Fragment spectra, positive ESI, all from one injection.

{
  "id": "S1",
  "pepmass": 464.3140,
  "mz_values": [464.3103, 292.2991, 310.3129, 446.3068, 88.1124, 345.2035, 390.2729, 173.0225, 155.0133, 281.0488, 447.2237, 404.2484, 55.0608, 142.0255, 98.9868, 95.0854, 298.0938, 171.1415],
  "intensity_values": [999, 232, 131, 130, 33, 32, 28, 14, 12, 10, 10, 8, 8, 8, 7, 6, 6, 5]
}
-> Best ion formula, uncertain: C23H47NO6P+. A better scan would help confirm this. Retention time: 2.2 min.

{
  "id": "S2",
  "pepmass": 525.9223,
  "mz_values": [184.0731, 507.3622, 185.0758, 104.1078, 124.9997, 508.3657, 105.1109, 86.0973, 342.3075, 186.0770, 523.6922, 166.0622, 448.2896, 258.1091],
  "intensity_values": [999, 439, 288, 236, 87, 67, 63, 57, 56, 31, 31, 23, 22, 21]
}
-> By mass alone: 104.1078 C5H14NO+, 86.0973 C5H12N+. Possible markers: 104.1078 (choline). Retention time: 2.4 min.

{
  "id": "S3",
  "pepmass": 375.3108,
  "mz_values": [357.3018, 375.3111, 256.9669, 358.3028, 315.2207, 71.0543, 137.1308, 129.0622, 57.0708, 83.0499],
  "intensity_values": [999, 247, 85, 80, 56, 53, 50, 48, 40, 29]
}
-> Neutral losses: H2O to 357.3018. Tentative formulas, best first: C21H43O5+ (44% of fragment height); C22H39N4O+ (44% of fragment height). If right, neutral C21H42O5, [M+H]+. Retention time: 2.5 min.

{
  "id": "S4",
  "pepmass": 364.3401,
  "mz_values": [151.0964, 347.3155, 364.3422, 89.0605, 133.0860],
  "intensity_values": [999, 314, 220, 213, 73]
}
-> Likely 2-[2-(2-tetradecoxyethoxy)ethoxy]ethanol, CCCCCCCCCCCCCCOCCOCCOCCO or a close isomer (C20H42O4, [M+NH4]+). Class: Organooxygen compounds. Retention time: 2.7 min.
Peak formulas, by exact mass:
364.3422 C20H46NO4+ precursor
347.3155 C20H43O4+ loss of NH3
151.0964 C6H15O4+
Candidates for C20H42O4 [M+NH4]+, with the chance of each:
2-[2-(2-tetradecoxyethoxy)ethoxy]ethanol, CCCCCCCCCCCCCCOCCOCCOCCO, p=0.72
none of these, p=0.28

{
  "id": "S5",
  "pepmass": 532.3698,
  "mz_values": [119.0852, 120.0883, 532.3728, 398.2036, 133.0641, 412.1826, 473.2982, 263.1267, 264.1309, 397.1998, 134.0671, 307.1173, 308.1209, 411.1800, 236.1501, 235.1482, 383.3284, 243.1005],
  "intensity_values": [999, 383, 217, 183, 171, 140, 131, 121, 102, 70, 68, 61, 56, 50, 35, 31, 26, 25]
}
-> Neutral losses: C3H9N to 473.2982. By mass alone: 119.0852 C9H11+. Retention time: 2.8 min.

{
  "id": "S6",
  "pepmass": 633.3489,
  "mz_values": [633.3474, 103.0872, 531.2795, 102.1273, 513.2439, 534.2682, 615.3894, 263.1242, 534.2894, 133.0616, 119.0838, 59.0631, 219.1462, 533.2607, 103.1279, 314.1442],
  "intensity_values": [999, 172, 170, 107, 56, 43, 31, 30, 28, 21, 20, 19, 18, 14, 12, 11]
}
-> By mass alone: 103.0872 C4H11N2O+, 102.1273 C6H16N+. Retention time: 2.9 min.

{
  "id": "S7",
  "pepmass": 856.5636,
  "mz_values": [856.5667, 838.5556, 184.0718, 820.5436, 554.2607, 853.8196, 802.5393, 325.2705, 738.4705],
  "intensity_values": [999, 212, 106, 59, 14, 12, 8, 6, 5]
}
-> Neutral losses: H2O to 838.5556, 2 H2O to 820.5436. Retention time: 2.9 min.

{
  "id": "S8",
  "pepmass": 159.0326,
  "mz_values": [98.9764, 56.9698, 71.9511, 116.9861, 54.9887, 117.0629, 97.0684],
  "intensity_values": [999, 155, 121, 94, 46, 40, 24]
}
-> Reads as inorganic or metal-containing ion. Retention time: 3.0 min.

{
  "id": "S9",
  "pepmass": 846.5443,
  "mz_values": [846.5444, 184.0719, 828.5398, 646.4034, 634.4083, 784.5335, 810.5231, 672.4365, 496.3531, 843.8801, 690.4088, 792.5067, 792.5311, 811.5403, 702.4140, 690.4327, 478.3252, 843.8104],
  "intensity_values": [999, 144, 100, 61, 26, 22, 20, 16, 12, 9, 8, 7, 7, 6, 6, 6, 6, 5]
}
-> Neutral losses: H2O to 828.5398, 2 H2O to 810.5231. Retention time: 3.0 min.

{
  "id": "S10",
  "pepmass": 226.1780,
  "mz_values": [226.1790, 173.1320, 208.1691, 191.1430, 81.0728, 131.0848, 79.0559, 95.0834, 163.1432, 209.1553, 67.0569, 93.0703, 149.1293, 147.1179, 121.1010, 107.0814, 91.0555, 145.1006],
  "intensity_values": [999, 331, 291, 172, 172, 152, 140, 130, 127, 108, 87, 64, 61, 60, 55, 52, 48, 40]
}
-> Best ion formula, uncertain: C13H24NO2+. A better scan would help confirm this. Retention time: 3.1 min.
Peak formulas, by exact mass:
226.1790 C13H24NO2+ precursor
208.1691 C13H22NO+ loss of H2O
191.1430 C13H19O+ loss of H2O + NH3
173.1320 C13H17+ loss of 2 H2O + NH3
147.1179 C11H15+ loss of C2H9NO2
145.1006 C11H13+ loss of C2H11NO2
131.0848 C10H11+ loss of C3H13NO2
121.1010 C9H13+
93.0703 C7H9+

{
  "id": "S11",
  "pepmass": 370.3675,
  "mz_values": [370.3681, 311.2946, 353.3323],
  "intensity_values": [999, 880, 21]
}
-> Likely Choline stearate, CCCCCCCCCCCCCCCCCC(=O)OCC[N+](C)(C)C or a close isomer (C23H48NO2, [M]+). Class: Organonitrogen compounds. Retention time: 3.3 min.
Peak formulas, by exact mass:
370.3681 C23H48NO2+ precursor
311.2946 C20H39O2+ loss of C3H9N
Candidates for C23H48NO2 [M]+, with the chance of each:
Choline stearate, CCCCCCCCCCCCCCCCCC(=O)OCC[N+](C)(C)C, p=0.79
none of these, p=0.21

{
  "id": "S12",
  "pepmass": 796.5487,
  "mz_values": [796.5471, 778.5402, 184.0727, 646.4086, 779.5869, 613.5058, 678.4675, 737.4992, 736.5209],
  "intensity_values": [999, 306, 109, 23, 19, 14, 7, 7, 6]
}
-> Likely formula C44H78NO9P ([M+H]+, ion C44H79NO9P+). Class: Glycerophospholipids. Retention time: 3.3 min.
Peak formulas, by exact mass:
796.5471 C44H79NO9P+ precursor
778.5402 C44H77NO8P+ loss of H2O
646.4086 C33H61NO9P+
184.0727 C5H15NO4P+

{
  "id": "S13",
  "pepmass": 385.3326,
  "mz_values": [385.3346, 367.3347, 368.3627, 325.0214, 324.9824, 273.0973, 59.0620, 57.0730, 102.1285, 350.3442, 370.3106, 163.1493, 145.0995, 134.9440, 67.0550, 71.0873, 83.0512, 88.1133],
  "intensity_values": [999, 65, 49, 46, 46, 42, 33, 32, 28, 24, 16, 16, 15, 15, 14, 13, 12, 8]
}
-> By mass alone: 163.1493 C12H19+, 102.1285 C6H16N+, 67.0550 C5H7+. Retention time: 3.5 min.

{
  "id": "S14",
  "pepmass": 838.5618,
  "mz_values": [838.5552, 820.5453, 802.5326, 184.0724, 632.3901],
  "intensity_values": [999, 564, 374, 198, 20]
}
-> Tentatively the lipid PC 38:6;O2 (C46H80NO10P, [M+H]+). Retention time: 3.6 min.
Peak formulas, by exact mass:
838.5552 C46H81NO10P+ precursor
820.5453 C46H79NO9P+ loss of H2O
184.0724 C5H15NO4P+

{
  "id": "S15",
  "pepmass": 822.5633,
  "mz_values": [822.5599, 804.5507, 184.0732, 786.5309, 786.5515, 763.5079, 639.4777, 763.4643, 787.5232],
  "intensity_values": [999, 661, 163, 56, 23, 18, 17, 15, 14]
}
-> Likely the lipid PC 38:6;O (C46H80NO9P, [M+H]+). Retention time: 3.6 min.
Peak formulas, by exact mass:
822.5599 C46H81NO9P+ precursor
804.5507 C46H79NO8P+ loss of H2O
184.0732 C5H15NO4P+

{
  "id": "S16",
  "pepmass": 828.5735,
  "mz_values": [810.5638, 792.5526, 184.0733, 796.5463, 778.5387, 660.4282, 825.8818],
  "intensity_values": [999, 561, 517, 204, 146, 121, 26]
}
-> Neutral losses: H2O to 810.5638, CH4O to 796.5463, 2 H2O to 792.5526. Retention time: 3.9 min.

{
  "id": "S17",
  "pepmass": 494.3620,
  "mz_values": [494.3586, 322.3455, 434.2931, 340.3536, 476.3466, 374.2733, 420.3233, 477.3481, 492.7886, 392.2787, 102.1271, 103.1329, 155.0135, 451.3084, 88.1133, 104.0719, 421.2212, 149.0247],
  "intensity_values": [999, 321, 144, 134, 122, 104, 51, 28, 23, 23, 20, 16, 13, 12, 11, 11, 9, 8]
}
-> Tentatively the lipid LPE O-20:1 (C25H52NO6P, [M+H]+). A better scan would help confirm this. Retention time: 3.9 min.
Peak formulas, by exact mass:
494.3586 C25H53NO6P+ precursor
420.3233 C22H47NO4P+ loss of C3H6O2
322.3455 C22H44N+
102.1271 C6H16N+

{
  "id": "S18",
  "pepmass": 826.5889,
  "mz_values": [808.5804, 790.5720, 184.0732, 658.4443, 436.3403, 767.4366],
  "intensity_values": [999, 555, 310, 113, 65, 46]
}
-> Neutral losses: H2O to 808.5804, 2 H2O to 790.5720. Retention time: 3.9 min.

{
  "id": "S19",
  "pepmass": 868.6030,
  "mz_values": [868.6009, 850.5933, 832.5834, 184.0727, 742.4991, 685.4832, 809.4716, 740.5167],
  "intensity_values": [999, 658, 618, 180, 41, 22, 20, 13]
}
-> Neutral losses: H2O to 850.5933, 2 H2O to 832.5834. Retention time: 4.0 min.

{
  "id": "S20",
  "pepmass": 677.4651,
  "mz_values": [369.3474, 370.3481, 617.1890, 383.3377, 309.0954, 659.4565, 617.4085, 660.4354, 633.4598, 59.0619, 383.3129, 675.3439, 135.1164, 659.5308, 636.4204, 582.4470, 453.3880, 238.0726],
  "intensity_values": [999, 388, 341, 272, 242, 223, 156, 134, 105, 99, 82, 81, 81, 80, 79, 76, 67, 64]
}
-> Neutral losses: H2O to 659.4565. By mass alone: 135.1164 C10H15+. Retention time: 4.2 min.

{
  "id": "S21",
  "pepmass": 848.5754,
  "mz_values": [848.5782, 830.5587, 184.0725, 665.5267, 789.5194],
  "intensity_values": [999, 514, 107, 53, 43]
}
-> Best ion formula, uncertain: C48H83NO9P+. A better scan would help confirm this. Retention time: 4.2 min.

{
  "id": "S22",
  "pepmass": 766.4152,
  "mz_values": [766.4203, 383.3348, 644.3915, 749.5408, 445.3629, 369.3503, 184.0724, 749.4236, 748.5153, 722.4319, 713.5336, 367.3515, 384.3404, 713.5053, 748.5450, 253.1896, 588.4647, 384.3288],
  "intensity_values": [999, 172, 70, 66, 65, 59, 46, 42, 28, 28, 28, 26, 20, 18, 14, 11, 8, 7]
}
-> Best ion formula, uncertain: C44H61KN3O6+. Another ion of the same compound would help confirm this. Retention time: 4.3 min.

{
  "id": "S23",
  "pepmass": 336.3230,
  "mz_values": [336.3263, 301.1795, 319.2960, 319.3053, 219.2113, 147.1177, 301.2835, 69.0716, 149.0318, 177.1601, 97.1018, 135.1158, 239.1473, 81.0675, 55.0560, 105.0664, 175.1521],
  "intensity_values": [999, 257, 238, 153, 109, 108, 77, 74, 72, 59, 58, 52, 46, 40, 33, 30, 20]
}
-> Neutral losses: NH3 to 319.2960. By mass alone: 97.1018 C7H13+. Retention time: 4.3 min.

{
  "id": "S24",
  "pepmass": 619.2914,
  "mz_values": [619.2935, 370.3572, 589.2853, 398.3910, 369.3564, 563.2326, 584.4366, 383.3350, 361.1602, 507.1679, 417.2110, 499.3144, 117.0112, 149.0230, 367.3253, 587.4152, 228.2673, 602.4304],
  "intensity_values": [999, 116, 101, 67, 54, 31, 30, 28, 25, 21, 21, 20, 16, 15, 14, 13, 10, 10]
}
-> Neutral losses: CH2O to 589.2853, C4H8 to 563.2326. Retention time: 4.3 min.

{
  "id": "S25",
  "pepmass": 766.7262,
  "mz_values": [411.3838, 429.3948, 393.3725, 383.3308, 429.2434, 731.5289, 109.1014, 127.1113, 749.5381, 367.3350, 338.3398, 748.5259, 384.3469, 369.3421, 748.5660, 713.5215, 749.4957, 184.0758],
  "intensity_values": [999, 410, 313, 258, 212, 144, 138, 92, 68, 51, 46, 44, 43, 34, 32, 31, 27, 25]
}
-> Best ion formula, uncertain: C48H96NO5+. Retention time: 4.6 min.
Peak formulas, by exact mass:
429.3948 C26H53O4+
411.3838 C26H51O3+
393.3725 C26H49O2+
384.3469 C23H46NO3+
383.3308 C27H43O+
367.3350 C27H43+
338.3398 C22H44NO+
127.1113 C8H15O+
109.1014 C8H13+

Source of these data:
Species: Rattus norvegicus
Sample: time: 52 weeks of diet; material: plasma; feeding state: Fast; method: reversed phase LC-QTOF; genotype: high capacity runner; treatment: ad libitum feeding
Data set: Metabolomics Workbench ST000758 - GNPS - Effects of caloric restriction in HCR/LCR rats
Keywords: Metabolomics Workbench, ST000758, MS analysis
Repository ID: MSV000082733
